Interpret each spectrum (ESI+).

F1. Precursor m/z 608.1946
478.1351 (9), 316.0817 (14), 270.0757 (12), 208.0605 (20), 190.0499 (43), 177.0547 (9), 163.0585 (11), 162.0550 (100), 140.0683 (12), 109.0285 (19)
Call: Tentative formulas, best first: C26H35NNaO14+ (score 0.10, explains 95%). RT 2.6 min.

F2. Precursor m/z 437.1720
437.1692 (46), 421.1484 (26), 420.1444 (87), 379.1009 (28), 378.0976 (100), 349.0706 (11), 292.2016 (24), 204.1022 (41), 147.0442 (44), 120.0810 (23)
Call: Tentative formulas, best first: C19H30N2NaO6S+ (score 0.21, explains 82%); C22H27ClN4NaO2+ (score 0.12, explains 82%). Precursor loses NH3 to 420.1444, C3H9N to 378.0976. Small ions: 120.0810 C8H10N+. Often a marker: 120.0810 (phenylalanine immonium); isomers are possible. RT 2.9 min.

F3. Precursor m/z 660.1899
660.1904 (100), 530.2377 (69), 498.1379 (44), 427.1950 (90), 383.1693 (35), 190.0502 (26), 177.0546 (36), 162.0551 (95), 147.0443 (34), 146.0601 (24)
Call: Precursor loses C6H10O5 to 498.1379. RT 2.6 min.

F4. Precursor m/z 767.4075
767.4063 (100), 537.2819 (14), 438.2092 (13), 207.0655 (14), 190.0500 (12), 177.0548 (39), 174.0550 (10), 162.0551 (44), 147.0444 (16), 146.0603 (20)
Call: No confident match or formula. RT 2.9 min.

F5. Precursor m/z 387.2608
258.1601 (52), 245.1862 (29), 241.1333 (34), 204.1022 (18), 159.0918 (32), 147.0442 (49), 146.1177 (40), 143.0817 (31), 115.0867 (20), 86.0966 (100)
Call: Small ions: 159.0918 C10H11N2+, 143.0817 C6H11N2O2+, 115.0867 C5H11N2O+, 86.0966 C5H12N+. Often a marker: 159.0918 (tryptophan immonium), 86.0966 (leucine or isoleucine immonium); isomers are possible. RT 2.5 min.

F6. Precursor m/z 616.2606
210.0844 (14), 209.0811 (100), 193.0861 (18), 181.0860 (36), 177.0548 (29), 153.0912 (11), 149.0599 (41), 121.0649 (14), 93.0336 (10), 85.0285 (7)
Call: [M+NH4]+ of C28H38O14; a weak lead is COc1cc(C(O)C(COC2OC(CO)C(O)C(O)C2O)Oc2c(OC)cc(C=CCO)cc2OC)cc(OC)c1O or something close to it. (p = 0.52). RT 2.4 min.
Annotated peaks: 209.0811 C11H13O4+; 193.0861 C11H13O3+; 181.0860 C10H13O3+; 177.0548 C10H9O3+; 153.0912 C9H13O2+; 149.0599 C9H9O2+; 121.0649 C8H9O+; 93.0336 C6H5O+; 85.0285 C4H5O2+
Chance of each structure for C28H38O14 [M+NH4]+: COc1cc(C(O)C(COC2OC(CO)C(O)C(O)C2O)Oc2c(OC)cc(C=CCO)cc2OC)cc(OC)c1O (0.07); COc1cc(C=CCO)cc(OC)c1OC(CO)C(O)c1cc(OC)c(OC2OC(CO)C(O)C(O)C2O)c(OC)c1 (0.04); COc1cc(C(O)C(COC2C(O)OC(CO)C(O)C2O)Oc2c(OC)cc(C=CCO)cc2OC)cc(OC)c1O (0.03); other (0.86)

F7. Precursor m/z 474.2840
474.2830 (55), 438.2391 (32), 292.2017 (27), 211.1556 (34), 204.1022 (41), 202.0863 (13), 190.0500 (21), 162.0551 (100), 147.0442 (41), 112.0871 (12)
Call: No confident match or formula. RT 2.4 min.

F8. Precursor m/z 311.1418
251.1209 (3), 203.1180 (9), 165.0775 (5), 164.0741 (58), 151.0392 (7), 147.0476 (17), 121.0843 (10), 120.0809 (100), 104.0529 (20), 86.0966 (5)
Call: Likely COC(=O)C(CCSC)NC(=O)C(N)Cc1ccccc1 or a close isomer (C15H22N2O3S, [M+H]+). Class: Carboxylic acids and derivatives. (p = 0.73). RT 2.5 min.
Annotated peaks: 203.1180 C12H15N2O+; 164.0741 C6H14NO2S+; 151.0392 C8H7O3+; 147.0476 C6H11O2S+; 120.0809 C8H10N+; 104.0529 C4H10NS+; 86.0966 C5H12N+
Chance of each structure for C15H22N2O3S [M+H]+: COC(=O)C(CCSC)NC(=O)C(N)Cc1ccccc1 (0.73); other (0.27)

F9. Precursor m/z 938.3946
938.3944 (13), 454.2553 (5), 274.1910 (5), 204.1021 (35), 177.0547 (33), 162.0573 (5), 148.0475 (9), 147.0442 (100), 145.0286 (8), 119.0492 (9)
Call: Tentative composition C47H60N3O17+. (p = 0.50). RT 2.5 min.
Annotated peaks: 938.3944 C47H60N3O17+ (precursor); 274.1910 C16H24N3O+; 204.1021 C12H14NO2+; 177.0547 C10H9O3+; 147.0442 C9H7O2+; 145.0286 C9H5O2+; 119.0492 C8H7O+

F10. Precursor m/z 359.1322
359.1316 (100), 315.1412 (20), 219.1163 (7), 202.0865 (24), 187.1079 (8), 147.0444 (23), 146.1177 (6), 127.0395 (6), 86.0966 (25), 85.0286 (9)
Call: Precursor loses CO2 to 315.1412. Small ions: 127.0395 C6H7O3+, 86.0966 C5H12N+, 85.0286 C4H5O2+. Often a marker: 86.0966 (leucine or isoleucine immonium); isomers are possible. RT 2.5 min.

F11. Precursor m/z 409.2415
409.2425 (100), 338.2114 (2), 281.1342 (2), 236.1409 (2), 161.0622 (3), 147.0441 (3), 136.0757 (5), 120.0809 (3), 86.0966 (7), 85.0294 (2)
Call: Small ions: 120.0809 C8H10N+, 86.0966 C5H12N+, 85.0294 C4H5O2+. Often a marker: 120.0809 (phenylalanine immonium), 86.0966 (leucine or isoleucine immonium); isomers are possible. RT 2.5 min.

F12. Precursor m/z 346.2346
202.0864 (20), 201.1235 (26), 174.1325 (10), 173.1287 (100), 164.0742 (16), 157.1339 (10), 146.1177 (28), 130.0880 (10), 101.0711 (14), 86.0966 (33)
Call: Ion C16H32N3O5+, likely [M+H]+ of C16H31N3O5; structure open. This scan alone may not settle the call. (p = 0.85). RT 2.4 min.
Annotated peaks: 201.1235 C9H17N2O3+; 173.1287 C8H17N2O2+; 157.1339 C8H17N2O+; 146.1177 C7H16NO2+; 101.0711 C4H9N2O+; 86.0966 C5H12N+

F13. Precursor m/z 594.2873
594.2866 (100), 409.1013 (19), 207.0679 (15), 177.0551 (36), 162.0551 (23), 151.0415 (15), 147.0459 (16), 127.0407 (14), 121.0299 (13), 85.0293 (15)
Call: Small ions: 85.0293 C4H5O2+. RT 2.3 min.

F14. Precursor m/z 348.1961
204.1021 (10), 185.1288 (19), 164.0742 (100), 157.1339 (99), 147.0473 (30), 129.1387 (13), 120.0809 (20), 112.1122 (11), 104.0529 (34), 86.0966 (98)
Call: Small ions: 157.1339 C8H17N2O+, 129.1387 C7H17N2+, 120.0809 C8H10N+, 112.1122 C7H14N+, 86.0966 C5H12N+. Often a marker: 120.0809 (phenylalanine immonium), 86.0966 (leucine or isoleucine immonium); isomers are possible. RT 2.4 min.

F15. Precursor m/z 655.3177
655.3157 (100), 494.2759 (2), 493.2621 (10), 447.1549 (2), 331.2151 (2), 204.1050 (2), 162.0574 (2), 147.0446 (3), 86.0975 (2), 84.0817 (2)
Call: Precursor loses C12H20O10 to 331.2151. Small ions: 86.0975 C5H12N+, 84.0817 C5H10N+. Often a marker: 86.0975 (leucine or isoleucine immonium), 84.0817 (lysine or pipecolate immonium); isomers are possible. RT 2.3 min.

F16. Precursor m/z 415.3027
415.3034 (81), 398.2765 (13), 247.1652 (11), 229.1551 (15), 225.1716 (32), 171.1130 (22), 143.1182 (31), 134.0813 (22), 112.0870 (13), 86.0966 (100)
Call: Tentative formulas, best first: C19H39N6O4+ (score 0.59, explains 97%). The first would be C19H38N6O4 as [M+H]+. Under C19H39N6O4+: fragment formulas: 398.2765 C19H36N5O4+, 247.1652 C11H23N2O4+, 229.1551 C11H21N2O3+, 225.1716 C11H21N4O+, 171.1130 C8H15N2O2+, 143.1182 C7H15N2O+, 134.0813 C5H12NO3+, 112.0870 C5H10N3+, 86.0966 C5H12N+. Precursor loses NH3 to 398.2765. RT 2.3 min.

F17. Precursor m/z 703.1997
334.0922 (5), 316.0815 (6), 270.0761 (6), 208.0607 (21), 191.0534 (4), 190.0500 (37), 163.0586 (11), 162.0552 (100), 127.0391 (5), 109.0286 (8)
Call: Tentative formulas, best first: C29H39N2O16S+ (score 0.14, explains 100%). RT 2.3 min.

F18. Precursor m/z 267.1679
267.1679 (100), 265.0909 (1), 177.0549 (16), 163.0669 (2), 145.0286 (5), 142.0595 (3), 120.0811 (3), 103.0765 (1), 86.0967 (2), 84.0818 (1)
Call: Composition C12H24N2NaO3+; not identified further. Another ion of the same compound would help confirm this. RT 2.2 min.

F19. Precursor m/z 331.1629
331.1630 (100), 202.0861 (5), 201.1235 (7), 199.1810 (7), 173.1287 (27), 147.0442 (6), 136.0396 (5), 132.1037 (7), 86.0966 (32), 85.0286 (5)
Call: Small ions: 86.0966 C5H12N+, 85.0286 C4H5O2+. Often a marker: 86.0966 (leucine or isoleucine immonium); isomers are possible. RT 2.3 min.

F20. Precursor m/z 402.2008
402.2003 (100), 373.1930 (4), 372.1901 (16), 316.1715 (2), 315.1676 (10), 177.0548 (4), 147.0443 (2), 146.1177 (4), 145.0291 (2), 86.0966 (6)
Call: Ion C19H29N3NaO5+, likely [M+Na]+ of C19H29N3O5; structure open. Another ion of the same compound would help confirm this. (p = 0.86). RT 2.9 min.
Annotated peaks: 402.2003 C19H29N3NaO5+ (precursor); 372.1901 C18H27N3NaO4+ loss of CH2O; 315.1676 C16H24N2NaO3+ loss of C3H5NO2; 177.0548 C10H9O3+; 147.0443 C9H7O2+; 146.1177 C7H16NO2+; 145.0291 C9H5O2+; 86.0966 C5H12N+

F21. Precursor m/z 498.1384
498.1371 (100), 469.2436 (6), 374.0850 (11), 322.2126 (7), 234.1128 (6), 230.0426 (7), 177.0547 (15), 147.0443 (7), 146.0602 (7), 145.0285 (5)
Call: No annotation. RT 2.9 min.

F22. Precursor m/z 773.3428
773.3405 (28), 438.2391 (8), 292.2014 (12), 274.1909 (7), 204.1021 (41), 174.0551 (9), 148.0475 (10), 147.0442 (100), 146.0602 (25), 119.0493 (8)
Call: [M+Na]+ of C38H50N6O10; a weak lead is CC(C)C(NC(=O)C1CCCN1C(=O)C(N)Cc1ccc(O)cc1)C(=O)NC(CCC(=O)O)C(=O)N1CCCC1C(=O)NC(Cc1ccccc1)C(=O)O or something close to it. Another ion of the same compound would help confirm this. (p = 0.60). RT 2.7 min.
Annotated peaks: 773.3405 C38H50N6NaO10+ (precursor); 274.1909 C16H24N3O+; 204.1021 C12H14NO2+; 174.0551 C10H8NO2+; 147.0442 C9H7O2+; 146.0602 C9H8NO+; 119.0493 C8H7O+

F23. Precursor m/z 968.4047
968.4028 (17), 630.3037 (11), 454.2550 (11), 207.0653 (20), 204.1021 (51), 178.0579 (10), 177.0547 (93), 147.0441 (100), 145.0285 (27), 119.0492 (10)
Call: Tentative composition C48H62N3O18+. (p = 0.56). RT 2.4 min.
Annotated peaks: 968.4028 C48H62N3O18+ (precursor); 207.0653 C11H11O4+; 204.1021 C12H14NO2+; 177.0547 C10H9O3+; 147.0441 C9H7O2+; 145.0285 C9H5O2+; 119.0492 C8H7O+

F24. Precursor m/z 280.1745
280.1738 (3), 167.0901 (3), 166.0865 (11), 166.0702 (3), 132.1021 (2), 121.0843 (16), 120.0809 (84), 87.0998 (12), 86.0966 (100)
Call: Tentative composition C15H23N2O3+. What was isolated is the M+1 isotope of that ion. (p = 0.67). RT 2.3 min.

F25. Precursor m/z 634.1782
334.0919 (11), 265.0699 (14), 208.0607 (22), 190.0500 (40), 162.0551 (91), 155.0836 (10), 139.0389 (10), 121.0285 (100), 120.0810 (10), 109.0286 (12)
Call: Tentative composition C29H32NO15+. This scan alone may not settle the call. (p = 0.65). RT 2.2 min.
Annotated peaks: 334.0919 C16H16NO7+; 265.0699 C13H13O6+; 208.0607 C10H10NO4+; 190.0500 C10H8NO3+; 162.0551 C9H8NO2+; 139.0389 C7H7O3+; 121.0285 C7H5O2+; 120.0810 C8H10N+; 109.0286 C6H5O2+

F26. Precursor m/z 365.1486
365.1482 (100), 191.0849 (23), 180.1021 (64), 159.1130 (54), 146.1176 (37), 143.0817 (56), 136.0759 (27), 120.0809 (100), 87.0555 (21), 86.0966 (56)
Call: Ion C19H22N2NaO4+, likely [M+Na]+ of C19H22N2O4; structure open. Class: Carboxylic acids and derivatives. Another ion of the same compound would help confirm this. (p = 0.89). RT 2.5 min.
Annotated peaks: 365.1482 C19H22N2NaO4+ (precursor); 191.0849 C15H11+; 180.1021 C10H14NO2+; 159.1130 C7H15N2O2+; 146.1176 C7H16NO2+; 143.0817 C6H11N2O2+; 136.0759 C8H10NO+; 120.0809 C8H10N+; 87.0555 C3H7N2O+; 86.0966 C5H12N+

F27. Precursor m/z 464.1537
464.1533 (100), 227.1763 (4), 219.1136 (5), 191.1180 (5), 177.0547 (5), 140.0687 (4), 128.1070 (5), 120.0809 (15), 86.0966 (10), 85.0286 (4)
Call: Small ions: 120.0809 C8H10N+, 86.0966 C5H12N+, 85.0286 C4H5O2+. Often a marker: 120.0809 (phenylalanine immonium), 86.0966 (leucine or isoleucine immonium); isomers are possible. RT 2.2 min.

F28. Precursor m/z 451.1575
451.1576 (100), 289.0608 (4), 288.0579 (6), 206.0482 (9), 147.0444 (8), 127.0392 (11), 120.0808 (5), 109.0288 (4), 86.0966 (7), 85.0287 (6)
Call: Small ions: 127.0392 C6H7O3+, 120.0808 C8H10N+, 109.0288 C6H5O2+, 86.0966 C5H12N+, 85.0287 C4H5O2+. Often a marker: 120.0808 (phenylalanine immonium), 86.0966 (leucine or isoleucine immonium); isomers are possible. RT 2.7 min.

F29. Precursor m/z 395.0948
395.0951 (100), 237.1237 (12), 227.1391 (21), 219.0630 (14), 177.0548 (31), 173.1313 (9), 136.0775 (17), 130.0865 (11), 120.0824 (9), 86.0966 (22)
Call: Precursor loses C6H8O6 to 219.0630. Small ions: 130.0865 C6H12NO2+, 86.0966 C5H12N+. Often a marker: 86.0966 (leucine or isoleucine immonium); isomers are possible. RT 2.1 min.

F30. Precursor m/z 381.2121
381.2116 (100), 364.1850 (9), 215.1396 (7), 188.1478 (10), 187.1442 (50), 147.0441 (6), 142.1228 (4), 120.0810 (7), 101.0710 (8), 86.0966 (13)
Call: Tentative formulas, best first: C18H29N4O5+ (score 0.47, explains 87%). Precursor loses NH3 to 364.1850. Small ions: 120.0810 C8H10N+, 101.0710 C4H9N2O+, 86.0966 C5H12N+. Often a marker: 86.0966 (leucine or isoleucine immonium); isomers are possible. RT 2.3 min.

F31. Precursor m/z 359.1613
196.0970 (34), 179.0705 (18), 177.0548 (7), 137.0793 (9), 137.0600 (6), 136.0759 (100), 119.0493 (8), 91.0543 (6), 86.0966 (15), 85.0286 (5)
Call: [M+H]+ of C19H22N2O5; a weak lead is COC(=O)C(Cc1ccc(O)cc1)NC(=O)C(N)Cc1ccc(O)cc1 or something close to it. Class: Carboxylic acids and derivatives. (p = 0.57). RT 2.1 min.
Annotated peaks: 196.0970 C10H14NO3+; 179.0705 C10H11O3+; 177.0548 C10H9O3+; 137.0600 C8H9O2+; 136.0759 C8H10NO+; 119.0493 C8H7O+; 91.0543 C7H7+; 86.0966 C5H12N+; 85.0286 C4H5O2+
Chance of each structure for C19H22N2O5 [M+H]+: COC(=O)C(Cc1ccc(O)cc1)NC(=O)C(N)Cc1ccc(O)cc1 (0.57); other (0.43)

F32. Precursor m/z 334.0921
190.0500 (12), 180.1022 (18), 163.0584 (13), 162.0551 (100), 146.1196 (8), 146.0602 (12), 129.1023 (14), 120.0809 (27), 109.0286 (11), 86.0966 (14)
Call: Tentative composition C16H16NO7+. (p = 0.64). RT 2.6 min.
Annotated peaks: 190.0500 C10H8NO3+; 162.0551 C9H8NO2+; 146.0602 C9H8NO+; 120.0809 C8H10N+; 109.0286 C6H5O2+

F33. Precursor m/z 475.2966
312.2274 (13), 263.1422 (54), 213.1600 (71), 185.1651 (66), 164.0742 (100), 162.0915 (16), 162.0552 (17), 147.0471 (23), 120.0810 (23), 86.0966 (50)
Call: Small ions: 120.0810 C8H10N+, 86.0966 C5H12N+. Often a marker: 120.0810 (phenylalanine immonium), 86.0966 (leucine or isoleucine immonium); isomers are possible. RT 2.9 min.

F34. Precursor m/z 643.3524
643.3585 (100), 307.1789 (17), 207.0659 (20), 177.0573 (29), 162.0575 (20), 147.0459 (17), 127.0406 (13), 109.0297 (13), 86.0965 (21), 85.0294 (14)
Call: Small ions: 86.0965 C5H12N+, 85.0294 C4H5O2+. Often a marker: 86.0965 (leucine or isoleucine immonium); isomers are possible. RT 2.9 min.

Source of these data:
Organism or sample type: Zea mays with Bacillus subtilis
Instrument: Q-Exactive
Preparation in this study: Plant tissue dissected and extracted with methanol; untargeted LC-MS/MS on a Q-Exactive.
Extract: methanol
Material: corn plant tissue
Treatment: Bacillus subtilis inoculation
Data set: Corn-Bacillus Interaction V
MassIVE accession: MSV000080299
